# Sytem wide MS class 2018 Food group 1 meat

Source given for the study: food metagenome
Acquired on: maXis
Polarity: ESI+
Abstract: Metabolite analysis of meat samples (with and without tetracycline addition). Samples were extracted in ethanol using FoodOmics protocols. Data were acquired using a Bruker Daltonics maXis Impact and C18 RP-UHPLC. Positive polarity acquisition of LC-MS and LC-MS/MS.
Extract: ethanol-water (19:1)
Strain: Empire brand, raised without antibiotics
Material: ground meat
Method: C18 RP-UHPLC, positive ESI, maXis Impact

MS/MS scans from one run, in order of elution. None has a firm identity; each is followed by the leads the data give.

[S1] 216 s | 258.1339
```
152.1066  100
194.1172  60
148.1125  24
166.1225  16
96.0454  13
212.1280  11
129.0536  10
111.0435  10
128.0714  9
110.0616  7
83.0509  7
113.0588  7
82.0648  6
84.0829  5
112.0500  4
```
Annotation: C12H20NO5+; most likely C12H19NO5 as [M+H]+. No structure assigned.
Peaks:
m/z 82.0648 C5H8N+ loss of C7H12O5
m/z 96.0454 C5H6NO+ loss of C7H14O4
m/z 111.0435 C6H7O2+ loss of C6H13NO3
m/z 128.0714 C6H10NO2+ loss of C6H10O3
m/z 148.1125 C10H14N+ loss of C2H6O5
m/z 152.1066 C9H14NO+ loss of C3H6O4
m/z 166.1225 C10H16NO+ loss of C2H4O4
m/z 194.1172 C11H16NO2+ loss of CH2O2 + H2O
m/z 212.1280 C11H18NO3+ loss of CH2O2

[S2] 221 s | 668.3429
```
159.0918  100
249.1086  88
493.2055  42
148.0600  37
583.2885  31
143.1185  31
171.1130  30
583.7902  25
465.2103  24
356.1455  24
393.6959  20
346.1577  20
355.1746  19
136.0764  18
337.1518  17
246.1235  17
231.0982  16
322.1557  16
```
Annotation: Small ions: 171.1130 C8H15N2O2+, 159.0918 C10H11N2+, 143.1185 C7H15N2O+, 136.0764 C8H10NO+. Often a marker: 159.0918 (tryptophan immonium), 136.0764 (tyrosine immonium); isomers are possible. No formula scored well. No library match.

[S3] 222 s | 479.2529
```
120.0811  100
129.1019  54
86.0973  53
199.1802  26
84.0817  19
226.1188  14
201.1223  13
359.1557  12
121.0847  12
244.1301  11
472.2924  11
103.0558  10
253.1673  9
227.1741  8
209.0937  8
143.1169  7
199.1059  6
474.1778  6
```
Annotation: Small ions: 120.0811 C8H10N+, 86.0973 C5H12N+. Often a marker: 120.0811 (phenylalanine immonium), 86.0973 (leucine or isoleucine immonium); isomers are possible. No formula scored well. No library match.

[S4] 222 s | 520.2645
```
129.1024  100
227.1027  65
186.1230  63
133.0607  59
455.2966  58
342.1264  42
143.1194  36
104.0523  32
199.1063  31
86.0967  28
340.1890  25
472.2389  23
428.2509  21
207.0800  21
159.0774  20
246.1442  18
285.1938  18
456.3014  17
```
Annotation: Small ions: 159.0774 C6H11N2O3+, 129.1024 C6H13N2O+, 86.0967 C5H12N+. Often a marker: 86.0967 (leucine or isoleucine immonium); isomers are possible. No formula scored well. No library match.

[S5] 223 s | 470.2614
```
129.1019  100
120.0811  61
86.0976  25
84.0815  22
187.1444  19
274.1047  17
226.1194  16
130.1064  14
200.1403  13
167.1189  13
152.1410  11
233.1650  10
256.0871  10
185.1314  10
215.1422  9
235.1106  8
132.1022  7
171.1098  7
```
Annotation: Best ion formula, uncertain: C21H36N5O7+. The call may need more than this one scan.
Peaks:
m/z 84.0815 C5H10N+
m/z 86.0976 C5H12N+
m/z 120.0811 C8H10N+
m/z 129.1019 C6H13N2O+
m/z 132.1022 C6H14NO2+
m/z 167.1189 C9H15N2O+
m/z 187.1444 C9H19N2O2+
m/z 200.1403 C9H18N3O2+
m/z 226.1194 C10H16N3O3+
m/z 233.1650 C14H21N2O+
m/z 256.0871 C17H10N3+
m/z 274.1047 C10H16N3O6+ loss of C11H20N2O

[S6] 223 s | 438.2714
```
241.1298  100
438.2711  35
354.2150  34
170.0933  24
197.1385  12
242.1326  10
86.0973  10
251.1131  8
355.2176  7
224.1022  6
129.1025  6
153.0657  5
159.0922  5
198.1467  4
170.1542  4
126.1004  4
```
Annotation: Best ion formula, uncertain: C21H36N5O5+. Another ion of the same compound would help confirm this.
Peaks:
m/z 86.0973 C5H12N+
m/z 129.1025 C6H13N2O+
m/z 153.0657 C7H9N2O2+
m/z 159.0922 C10H11N2+
m/z 170.0933 C7H12N3O2+
m/z 170.1542 C10H20NO+
m/z 241.1298 C10H17N4O3+ loss of C11H19NO2
m/z 354.2150 C16H28N5O4+ loss of C5H8O
m/z 438.2711 C21H36N5O5+ (precursor)

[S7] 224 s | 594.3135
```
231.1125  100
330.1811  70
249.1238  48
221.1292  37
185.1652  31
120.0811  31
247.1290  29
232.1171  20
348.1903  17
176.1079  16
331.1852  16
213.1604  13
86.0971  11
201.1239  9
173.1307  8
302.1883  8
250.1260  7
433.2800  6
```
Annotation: Small ions: 120.0811 C8H10N+, 86.0971 C5H12N+. Often a marker: 120.0811 (phenylalanine immonium); isomers are possible. No formula scored well. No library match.

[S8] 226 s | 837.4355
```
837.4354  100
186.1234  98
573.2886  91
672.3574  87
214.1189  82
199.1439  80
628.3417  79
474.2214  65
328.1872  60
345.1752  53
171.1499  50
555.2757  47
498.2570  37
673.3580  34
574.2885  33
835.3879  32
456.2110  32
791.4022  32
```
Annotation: Small ions: 171.1499 C9H19N2O+. No formula scored well. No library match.

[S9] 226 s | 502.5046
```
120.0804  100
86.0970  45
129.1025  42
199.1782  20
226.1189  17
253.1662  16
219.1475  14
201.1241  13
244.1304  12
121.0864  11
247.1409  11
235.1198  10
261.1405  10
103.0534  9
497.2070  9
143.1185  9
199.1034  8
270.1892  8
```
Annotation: Small ions: 143.1185 C7H15N2O+, 129.1025 C6H13N2O+, 86.0970 C5H12N+. Often a marker: 86.0970 (leucine or isoleucine immonium); isomers are possible. No formula scored well. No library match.

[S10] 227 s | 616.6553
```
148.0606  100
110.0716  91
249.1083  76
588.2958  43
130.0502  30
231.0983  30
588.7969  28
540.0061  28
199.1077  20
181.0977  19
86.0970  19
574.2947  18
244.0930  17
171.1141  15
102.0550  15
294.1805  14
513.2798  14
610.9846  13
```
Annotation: Small ions: 130.0502 C5H8NO3+, 110.0716 C5H8N3+, 102.0550 C4H8NO2+, 86.0970 C5H12N+. Often a marker: 110.0716 (histidine immonium), 86.0970 (leucine or isoleucine immonium); isomers are possible. No formula scored well. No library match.

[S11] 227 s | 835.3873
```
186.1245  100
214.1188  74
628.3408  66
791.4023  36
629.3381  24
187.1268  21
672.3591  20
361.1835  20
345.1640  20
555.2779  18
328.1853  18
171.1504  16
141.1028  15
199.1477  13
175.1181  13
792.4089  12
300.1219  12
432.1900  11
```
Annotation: Small ions: 171.1504 C9H19N2O+, 141.1028 C7H13N2O+. No formula scored well. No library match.

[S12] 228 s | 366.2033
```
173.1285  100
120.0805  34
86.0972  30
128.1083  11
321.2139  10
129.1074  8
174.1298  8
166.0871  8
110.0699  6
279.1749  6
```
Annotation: Tentatively Ser-Leu-Phe, CC(C)CC(NC(=O)C(N)CO)C(=O)NC(Cc1ccccc1)C(=O)O or a related isomer (C18H27N3O5, [M+H]+). Likely class: Polypeptides.
Chance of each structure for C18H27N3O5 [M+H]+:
Ser-Leu-Phe, CC(C)CC(NC(=O)C(N)CO)C(=O)NC(Cc1ccccc1)C(=O)O 26%
Ser-Ile-Phe, CCC(C)C(NC(=O)C(N)CO)C(=O)NC(Cc1ccccc1)C(=O)O 7%
none of these 67%
Peaks:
m/z 86.0972 C5H12N+
m/z 120.0805 C8H10N+
m/z 128.1083 C7H14NO+
m/z 166.0871 C9H12NO2+
m/z 173.1285 C8H17N2O2+ loss of C10H11NO3

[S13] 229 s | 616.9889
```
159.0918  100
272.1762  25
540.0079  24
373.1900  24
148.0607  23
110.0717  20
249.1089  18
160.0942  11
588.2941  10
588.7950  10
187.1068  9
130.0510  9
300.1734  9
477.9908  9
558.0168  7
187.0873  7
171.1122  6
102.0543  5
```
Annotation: Small ions: 159.0918 C10H11N2+, 110.0717 C5H8N3+. Often a marker: 159.0918 (tryptophan immonium), 110.0717 (histidine immonium); isomers are possible. No formula scored well. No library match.

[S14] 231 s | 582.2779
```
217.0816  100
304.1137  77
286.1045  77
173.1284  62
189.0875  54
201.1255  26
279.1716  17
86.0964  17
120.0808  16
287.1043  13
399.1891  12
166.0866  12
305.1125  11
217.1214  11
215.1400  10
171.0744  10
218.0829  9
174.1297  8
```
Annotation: Best ion formula, uncertain: C26H40N5O10+.
Chance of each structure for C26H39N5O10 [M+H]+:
CC(C)CC(NC(=O)C(CO)NC(=O)C(CC(=O)O)NC(=O)C(N)C(C)O)C(=O)NC(Cc1ccccc1)C(=O)O (in silico) 6%
CCC(C)C(NC(=O)C(CC(=O)O)NC(=O)C(N)Cc1ccccc1)C(=O)NC(CO)C(=O)NC(C(=O)O)C(C)O 4%
CC(C)CC(NC(=O)C(Cc1ccccc1)NC(=O)C(CO)NC(=O)C(CCC(=O)O)NC(=O)C(N)CO)C(=O)O (in silico) 3%
none of these 87%
Peaks:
m/z 86.0964 C5H12N+
m/z 120.0808 C8H10N+
m/z 166.0866 C9H12NO2+
m/z 173.1284 C8H17N2O2+
m/z 189.0875 C7H13N2O4+
m/z 215.1400 C10H19N2O3+
m/z 217.1214 C12H15N3O+•
m/z 279.1716 C15H23N2O3+
m/z 286.1045 C11H16N3O6+
m/z 287.1043 C15H15N2O4+
m/z 399.1891 C17H27N4O7+ loss of C9H13NO3

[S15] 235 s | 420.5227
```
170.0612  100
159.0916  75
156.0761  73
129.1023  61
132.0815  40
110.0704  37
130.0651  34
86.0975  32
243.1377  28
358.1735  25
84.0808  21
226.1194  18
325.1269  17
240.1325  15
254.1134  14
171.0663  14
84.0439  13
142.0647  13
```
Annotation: Small ions: 159.0916 C10H11N2+, 132.0815 C9H10N+, 130.0651 C9H8N+, 129.1023 C6H13N2O+, 84.0808 C5H10N+. Often a marker: 159.0916 (tryptophan immonium), 130.0651 (indole methylene), 84.0808 (lysine or pipecolate immonium); isomers are possible. No formula scored well. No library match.

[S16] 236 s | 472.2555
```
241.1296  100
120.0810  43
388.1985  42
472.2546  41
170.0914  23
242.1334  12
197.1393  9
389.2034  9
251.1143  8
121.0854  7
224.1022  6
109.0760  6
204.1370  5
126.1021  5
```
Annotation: Small ions: 120.0810 C8H10N+, 109.0760 C6H9N2+. Often a marker: 120.0810 (phenylalanine immonium); isomers are possible. No formula scored well. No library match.

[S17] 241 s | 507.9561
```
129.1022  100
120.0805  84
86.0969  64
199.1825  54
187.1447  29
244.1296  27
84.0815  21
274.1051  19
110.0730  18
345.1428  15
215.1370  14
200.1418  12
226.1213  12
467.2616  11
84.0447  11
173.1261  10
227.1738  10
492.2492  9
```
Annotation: Small ions: 120.0805 C8H10N+, 86.0969 C5H12N+, 84.0815 C5H10N+, 84.0447 C4H6NO+. Often a marker: 120.0805 (phenylalanine immonium), 86.0969 (leucine or isoleucine immonium), 84.0815 (lysine or pipecolate immonium); isomers are possible. No formula scored well. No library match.

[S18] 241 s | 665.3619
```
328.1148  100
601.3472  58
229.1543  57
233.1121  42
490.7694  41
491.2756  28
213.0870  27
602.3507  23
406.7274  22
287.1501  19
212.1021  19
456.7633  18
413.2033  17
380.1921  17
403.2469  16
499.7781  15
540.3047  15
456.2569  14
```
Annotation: Neutral losses: CH2O2 + H2O to 601.3472. No formula scored well. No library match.

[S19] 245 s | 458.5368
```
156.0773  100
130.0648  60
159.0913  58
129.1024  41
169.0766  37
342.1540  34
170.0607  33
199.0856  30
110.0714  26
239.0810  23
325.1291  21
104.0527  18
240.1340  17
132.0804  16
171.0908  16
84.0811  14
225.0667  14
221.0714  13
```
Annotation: Small ions: 156.0773 C6H10N3O2+, 129.1024 C6H13N2O+, 110.0714 C5H8N3+, 84.0811 C5H10N+. Often a marker: 110.0714 (histidine immonium); isomers are possible. No formula scored well. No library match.

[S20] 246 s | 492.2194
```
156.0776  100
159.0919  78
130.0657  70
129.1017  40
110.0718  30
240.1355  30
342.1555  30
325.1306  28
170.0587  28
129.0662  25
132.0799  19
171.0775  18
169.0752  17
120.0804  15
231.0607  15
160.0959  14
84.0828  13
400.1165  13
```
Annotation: Small ions: 159.0919 C10H11N2+, 130.0657 C9H8N+, 129.0662 C5H9N2O2+, 110.0718 C5H8N3+. Often a marker: 159.0919 (tryptophan immonium), 130.0657 (indole methylene), 110.0718 (histidine immonium); isomers are possible. No formula scored well. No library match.

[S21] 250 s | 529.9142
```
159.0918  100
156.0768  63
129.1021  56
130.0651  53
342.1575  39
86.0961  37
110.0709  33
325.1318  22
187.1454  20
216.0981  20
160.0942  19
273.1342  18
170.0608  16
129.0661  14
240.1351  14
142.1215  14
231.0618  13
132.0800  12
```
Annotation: Small ions: 159.0918 C10H11N2+, 156.0768 C6H10N3O2+, 130.0651 C9H8N+, 129.0661 C5H9N2O2+, 86.0961 C5H12N+. Often a marker: 159.0918 (tryptophan immonium), 130.0651 (indole methylene), 86.0961 (leucine or isoleucine immonium); isomers are possible. No formula scored well. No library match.

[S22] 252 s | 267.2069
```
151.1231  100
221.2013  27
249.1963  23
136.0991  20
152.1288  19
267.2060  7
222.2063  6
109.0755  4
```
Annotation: C15H27N2O2+; most likely C15H26N2O2 as [M+H]+. No structure assigned.
Peaks:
m/z 109.0755 C6H9N2+ loss of C9H18O2
m/z 136.0991 C8H12N2+•
m/z 151.1231 C9H15N2+ loss of C6H12O2
m/z 221.2013 C14H25N2+ loss of CH2O2
m/z 249.1963 C15H25N2O+ loss of H2O
m/z 267.2060 C15H27N2O2+ (precursor)

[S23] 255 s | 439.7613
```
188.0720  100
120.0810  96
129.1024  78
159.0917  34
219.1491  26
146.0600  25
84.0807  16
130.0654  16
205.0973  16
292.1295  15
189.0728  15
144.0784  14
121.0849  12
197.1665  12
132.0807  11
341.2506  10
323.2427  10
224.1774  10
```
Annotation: Small ions: 159.0917 C10H11N2+, 132.0807 C9H10N+, 130.0654 C9H8N+, 129.1024 C6H13N2O+, 120.0810 C8H10N+, 84.0807 C5H10N+. Often a marker: 159.0917 (tryptophan immonium), 130.0654 (indole methylene), 120.0810 (phenylalanine immonium); isomers are possible. No formula scored well. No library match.

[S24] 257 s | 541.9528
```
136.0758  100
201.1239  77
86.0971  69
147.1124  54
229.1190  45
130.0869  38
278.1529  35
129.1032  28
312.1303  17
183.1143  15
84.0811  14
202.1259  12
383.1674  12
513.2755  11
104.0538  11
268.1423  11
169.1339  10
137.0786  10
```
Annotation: Small ions: 169.1339 C9H17N2O+, 136.0758 C8H10NO+, 130.0869 C6H12NO2+, 129.1032 C6H13N2O+, 86.0971 C5H12N+, 84.0811 C5H10N+. Often a marker: 136.0758 (tyrosine immonium), 86.0971 (leucine or isoleucine immonium); isomers are possible. No formula scored well. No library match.

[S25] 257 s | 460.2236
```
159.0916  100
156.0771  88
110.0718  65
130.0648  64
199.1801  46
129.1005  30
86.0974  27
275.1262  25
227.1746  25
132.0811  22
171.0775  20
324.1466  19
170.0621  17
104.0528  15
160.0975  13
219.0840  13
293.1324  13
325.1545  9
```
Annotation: Small ions: 159.0916 C10H11N2+, 156.0771 C6H10N3O2+, 132.0811 C9H10N+, 130.0648 C9H8N+, 110.0718 C5H8N3+. Often a marker: 159.0916 (tryptophan immonium), 130.0648 (indole methylene), 110.0718 (histidine immonium); isomers are possible. No formula scored well. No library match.
